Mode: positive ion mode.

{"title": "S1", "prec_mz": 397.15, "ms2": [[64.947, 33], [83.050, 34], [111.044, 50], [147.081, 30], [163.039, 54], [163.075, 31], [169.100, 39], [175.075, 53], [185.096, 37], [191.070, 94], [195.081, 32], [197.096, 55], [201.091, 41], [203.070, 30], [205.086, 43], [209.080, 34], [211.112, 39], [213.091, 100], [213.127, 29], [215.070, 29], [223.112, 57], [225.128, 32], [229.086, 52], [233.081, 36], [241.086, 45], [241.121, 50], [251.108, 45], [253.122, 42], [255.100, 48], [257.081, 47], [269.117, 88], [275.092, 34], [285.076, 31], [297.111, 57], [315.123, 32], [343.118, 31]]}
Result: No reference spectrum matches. No confident formula. Low-mass fragments fit 111.044 C6H7O2+, 83.050 C5H7O+. tR 65 s.

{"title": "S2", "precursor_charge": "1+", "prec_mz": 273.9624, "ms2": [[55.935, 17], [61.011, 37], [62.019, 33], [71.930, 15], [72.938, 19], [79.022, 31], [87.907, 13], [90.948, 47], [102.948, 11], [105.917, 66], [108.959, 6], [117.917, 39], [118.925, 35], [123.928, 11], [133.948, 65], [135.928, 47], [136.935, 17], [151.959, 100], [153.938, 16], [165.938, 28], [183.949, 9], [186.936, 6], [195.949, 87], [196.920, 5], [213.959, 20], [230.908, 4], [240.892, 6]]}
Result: Likely inorganic or metal-containing ion. tR 65 s.

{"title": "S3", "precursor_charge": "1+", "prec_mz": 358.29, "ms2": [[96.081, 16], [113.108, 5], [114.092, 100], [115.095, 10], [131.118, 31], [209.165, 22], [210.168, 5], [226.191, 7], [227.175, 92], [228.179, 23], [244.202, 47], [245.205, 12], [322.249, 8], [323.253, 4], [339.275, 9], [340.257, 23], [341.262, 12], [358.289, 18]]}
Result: Likely formula C18H36N4O3 ([M+H]+, ion C18H37N4O3+). What was isolated is the M+1 isotope of that ion. tR 67 s.

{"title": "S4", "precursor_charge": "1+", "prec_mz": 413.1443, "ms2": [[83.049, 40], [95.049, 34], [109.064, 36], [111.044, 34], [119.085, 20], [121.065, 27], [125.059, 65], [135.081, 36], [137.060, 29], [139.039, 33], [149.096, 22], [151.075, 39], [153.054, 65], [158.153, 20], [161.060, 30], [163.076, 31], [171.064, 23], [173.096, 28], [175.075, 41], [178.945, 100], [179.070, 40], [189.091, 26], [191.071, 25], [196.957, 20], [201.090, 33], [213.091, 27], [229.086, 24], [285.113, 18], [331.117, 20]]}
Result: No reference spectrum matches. No confident formula. Low-mass fragments fit 135.081 C9H11O+, 121.065 C8H9O+, 111.044 C6H7O2+, 95.049 C6H7O+, 83.049 C5H7O+. tR 69 s.

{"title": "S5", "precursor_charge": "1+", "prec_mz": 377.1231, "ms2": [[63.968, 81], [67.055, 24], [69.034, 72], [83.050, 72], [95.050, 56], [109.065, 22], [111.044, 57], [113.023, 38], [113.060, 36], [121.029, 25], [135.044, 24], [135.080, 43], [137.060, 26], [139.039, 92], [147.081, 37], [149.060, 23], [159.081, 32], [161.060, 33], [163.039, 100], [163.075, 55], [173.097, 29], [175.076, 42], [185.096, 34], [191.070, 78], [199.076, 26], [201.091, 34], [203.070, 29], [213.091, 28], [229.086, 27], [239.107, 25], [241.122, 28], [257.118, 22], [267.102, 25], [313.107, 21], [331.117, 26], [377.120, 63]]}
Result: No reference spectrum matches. No confident formula. Low-mass fragments fit 113.060 C6H9O2+, 113.023 C5H5O3+, 111.044 C6H7O2+, 109.065 C7H9O+, 95.050 C6H7O+, 83.050 C5H7O+, 69.034 C4H5O+, 67.055 C5H7+. tR 69 s.

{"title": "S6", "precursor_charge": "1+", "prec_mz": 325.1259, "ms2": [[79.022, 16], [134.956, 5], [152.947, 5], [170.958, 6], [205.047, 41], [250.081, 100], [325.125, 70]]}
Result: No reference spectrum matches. No confident formula. tR 70 s.

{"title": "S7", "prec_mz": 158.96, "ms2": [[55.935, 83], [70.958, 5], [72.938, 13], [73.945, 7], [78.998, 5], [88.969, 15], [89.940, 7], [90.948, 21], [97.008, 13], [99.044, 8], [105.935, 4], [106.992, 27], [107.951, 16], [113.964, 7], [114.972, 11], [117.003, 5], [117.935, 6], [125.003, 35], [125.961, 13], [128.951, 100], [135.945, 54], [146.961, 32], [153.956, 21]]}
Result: Likely inorganic or metal-containing ion. tR 70 s.

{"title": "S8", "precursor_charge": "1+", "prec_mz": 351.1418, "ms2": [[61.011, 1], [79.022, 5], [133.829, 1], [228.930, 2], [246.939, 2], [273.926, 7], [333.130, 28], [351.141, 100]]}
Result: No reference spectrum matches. No confident formula. tR 71 s.

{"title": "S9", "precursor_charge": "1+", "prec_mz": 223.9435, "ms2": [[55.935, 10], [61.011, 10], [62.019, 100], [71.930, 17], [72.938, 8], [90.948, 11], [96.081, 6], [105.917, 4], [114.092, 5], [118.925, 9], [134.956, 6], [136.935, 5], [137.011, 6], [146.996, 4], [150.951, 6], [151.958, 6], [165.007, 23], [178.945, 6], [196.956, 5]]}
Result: Likely inorganic or metal-containing ion. tR 73 s.

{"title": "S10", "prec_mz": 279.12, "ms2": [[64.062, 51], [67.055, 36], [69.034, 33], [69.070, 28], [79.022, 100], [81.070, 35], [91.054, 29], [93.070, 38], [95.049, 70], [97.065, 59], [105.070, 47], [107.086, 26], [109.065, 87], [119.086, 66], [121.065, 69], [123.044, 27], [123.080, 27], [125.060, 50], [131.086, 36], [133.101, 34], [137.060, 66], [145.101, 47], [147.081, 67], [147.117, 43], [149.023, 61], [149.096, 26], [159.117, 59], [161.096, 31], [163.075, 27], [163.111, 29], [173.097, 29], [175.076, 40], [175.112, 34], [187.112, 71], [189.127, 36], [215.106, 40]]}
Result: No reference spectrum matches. No confident formula. Low-mass fragments fit 147.117 C11H15+, 133.101 C10H13+, 125.060 C7H9O2+, 123.080 C8H11O+, 121.065 C8H9O+, 119.086 C9H11+, 109.065 C7H9O+, 107.086 C8H11+, 105.070 C8H9+, 97.065 C6H9O+, 95.049 C6H7O+, 93.070 C7H9+, 91.054 C7H7+, 81.070 C6H9+, 69.070 C5H9+, 69.034 C4H5O+, 67.055 C5H7+. tR 74 s.

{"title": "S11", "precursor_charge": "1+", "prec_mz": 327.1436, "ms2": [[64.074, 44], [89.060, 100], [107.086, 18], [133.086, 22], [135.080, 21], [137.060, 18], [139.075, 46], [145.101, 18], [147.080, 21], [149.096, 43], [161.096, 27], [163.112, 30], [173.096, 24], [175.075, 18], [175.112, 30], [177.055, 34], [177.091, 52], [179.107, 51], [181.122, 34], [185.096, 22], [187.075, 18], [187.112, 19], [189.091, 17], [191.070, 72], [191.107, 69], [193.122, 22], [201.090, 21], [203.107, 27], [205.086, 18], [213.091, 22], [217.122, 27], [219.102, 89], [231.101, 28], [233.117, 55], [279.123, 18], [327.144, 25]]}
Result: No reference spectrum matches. No confident formula. Low-mass fragments fit 163.112 C11H15O+, 145.101 C11H13+, 107.086 C8H11+, 89.060 C4H9O2+. tR 78 s.

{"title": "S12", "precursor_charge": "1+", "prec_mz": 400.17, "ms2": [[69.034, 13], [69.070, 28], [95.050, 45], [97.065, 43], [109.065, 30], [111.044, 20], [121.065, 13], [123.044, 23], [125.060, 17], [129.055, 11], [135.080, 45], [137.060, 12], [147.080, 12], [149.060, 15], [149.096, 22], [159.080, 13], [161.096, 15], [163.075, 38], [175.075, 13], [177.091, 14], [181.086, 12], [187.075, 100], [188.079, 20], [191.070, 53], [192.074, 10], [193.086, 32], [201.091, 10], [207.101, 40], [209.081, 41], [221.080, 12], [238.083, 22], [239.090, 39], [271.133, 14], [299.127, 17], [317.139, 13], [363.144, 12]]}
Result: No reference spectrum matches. No confident formula. Low-mass fragments fit 129.055 C6H9O3+, 125.060 C7H9O2+, 123.044 C7H7O2+, 121.065 C8H9O+, 111.044 C6H7O2+, 109.065 C7H9O+, 97.065 C6H9O+, 95.050 C6H7O+, 69.070 C5H9+, 69.034 C4H5O+. tR 78 s.

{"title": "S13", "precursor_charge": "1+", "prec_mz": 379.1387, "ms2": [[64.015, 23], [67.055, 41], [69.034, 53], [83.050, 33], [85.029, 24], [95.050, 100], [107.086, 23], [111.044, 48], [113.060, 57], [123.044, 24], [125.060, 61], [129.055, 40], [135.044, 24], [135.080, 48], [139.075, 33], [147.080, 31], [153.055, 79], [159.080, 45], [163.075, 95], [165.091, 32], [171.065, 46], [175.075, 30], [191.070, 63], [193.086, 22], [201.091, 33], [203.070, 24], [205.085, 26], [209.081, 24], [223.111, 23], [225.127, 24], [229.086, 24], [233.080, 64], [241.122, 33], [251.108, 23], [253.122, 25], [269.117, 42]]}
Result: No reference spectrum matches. No confident formula. Low-mass fragments fit 135.080 C9H11O+, 129.055 C6H9O3+, 125.060 C7H9O2+, 123.044 C7H7O2+, 113.060 C6H9O2+, 111.044 C6H7O2+, 107.086 C8H11+, 95.050 C6H7O+, 85.029 C4H5O2+, 83.050 C5H7O+, 69.034 C4H5O+, 67.055 C5H7+. tR 78 s.

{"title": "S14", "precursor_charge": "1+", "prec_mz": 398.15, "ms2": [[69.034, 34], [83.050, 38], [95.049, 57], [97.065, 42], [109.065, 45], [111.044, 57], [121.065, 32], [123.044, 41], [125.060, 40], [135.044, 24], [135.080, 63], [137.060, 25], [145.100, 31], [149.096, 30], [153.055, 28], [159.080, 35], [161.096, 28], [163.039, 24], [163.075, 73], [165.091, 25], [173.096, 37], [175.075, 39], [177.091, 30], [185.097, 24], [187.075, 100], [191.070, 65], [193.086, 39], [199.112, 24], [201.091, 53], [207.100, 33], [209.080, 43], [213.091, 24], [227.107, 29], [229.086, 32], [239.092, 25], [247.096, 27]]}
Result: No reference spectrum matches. No confident formula. Low-mass fragments fit 153.055 C8H9O3+, 135.080 C9H11O+, 125.060 C7H9O2+, 121.065 C8H9O+, 111.044 C6H7O2+, 109.065 C7H9O+, 97.065 C6H9O+, 95.049 C6H7O+, 83.050 C5H7O+, 69.034 C4H5O+. tR 79 s.

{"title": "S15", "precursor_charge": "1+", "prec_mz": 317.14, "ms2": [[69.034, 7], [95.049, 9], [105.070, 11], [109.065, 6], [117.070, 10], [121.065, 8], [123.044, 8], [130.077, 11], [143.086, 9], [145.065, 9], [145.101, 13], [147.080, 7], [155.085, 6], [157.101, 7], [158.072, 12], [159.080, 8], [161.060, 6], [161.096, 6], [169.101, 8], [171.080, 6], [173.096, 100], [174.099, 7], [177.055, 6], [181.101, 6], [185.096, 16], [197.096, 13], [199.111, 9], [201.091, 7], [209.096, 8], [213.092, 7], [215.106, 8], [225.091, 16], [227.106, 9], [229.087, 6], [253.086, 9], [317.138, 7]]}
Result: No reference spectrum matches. No confident formula. Low-mass fragments fit 169.101 C13H13+, 157.101 C12H13+, 155.085 C12H11+, 145.101 C11H13+, 143.086 C11H11+, 123.044 C7H7O2+, 117.070 C9H9+, 109.065 C7H9O+, 105.070 C8H9+, 95.049 C6H7O+, 69.034 C4H5O+. tR 80 s.

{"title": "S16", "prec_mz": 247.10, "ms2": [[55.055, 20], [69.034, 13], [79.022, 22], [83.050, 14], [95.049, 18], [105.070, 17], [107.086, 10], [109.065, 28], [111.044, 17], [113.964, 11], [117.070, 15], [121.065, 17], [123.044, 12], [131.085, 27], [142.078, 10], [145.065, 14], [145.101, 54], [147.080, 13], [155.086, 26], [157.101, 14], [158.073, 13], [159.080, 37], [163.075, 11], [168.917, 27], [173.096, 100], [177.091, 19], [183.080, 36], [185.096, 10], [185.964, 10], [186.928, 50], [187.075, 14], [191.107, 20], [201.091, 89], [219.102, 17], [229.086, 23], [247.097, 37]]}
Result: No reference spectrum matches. No confident formula. Low-mass fragments fit 157.101 C12H13+, 155.086 C12H11+, 145.101 C11H13+, 131.085 C10H11+, 117.070 C9H9+, 111.044 C6H7O2+, 109.065 C7H9O+, 107.086 C8H11+, 105.070 C8H9+, 95.049 C6H7O+, 83.050 C5H7O+, 69.034 C4H5O+, 55.055 C4H7+. tR 81 s.

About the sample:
Organism or sample type: Euphorbiaceae
Acquired on: Q-Exactive Plus
Study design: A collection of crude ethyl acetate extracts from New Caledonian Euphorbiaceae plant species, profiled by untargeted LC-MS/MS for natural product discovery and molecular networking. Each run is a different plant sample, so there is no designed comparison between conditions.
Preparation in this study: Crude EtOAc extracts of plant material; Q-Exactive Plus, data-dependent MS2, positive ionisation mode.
Material: plant crude extract
Method: Q-Exactive Plus, ddMS2, positive mode
Setting: New Caledonia
Extract: ethyl acetate
Title: New Caledonian Euphorbiaceae part1
